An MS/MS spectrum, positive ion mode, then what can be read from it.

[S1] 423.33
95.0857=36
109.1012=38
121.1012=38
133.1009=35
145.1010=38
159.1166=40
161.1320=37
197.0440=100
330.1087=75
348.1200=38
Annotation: Small ions: 109.1012 C8H13+, 95.0857 C7H11+. No confident formula. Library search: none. tR 299 s.

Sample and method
Organism or sample type: Euphorbiaceae
Mass spectrometer: Q-Exactive Plus
Preparation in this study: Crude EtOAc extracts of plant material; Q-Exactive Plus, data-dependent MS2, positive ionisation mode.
Extract: ethyl acetate
Setting: New Caledonia
Material: plant crude extract
Method: Q-Exactive Plus, ddMS2, positive mode
Study: New Caledonian Euphorbiaceae part1
Tags: euphorbiaceae, new-caledonia
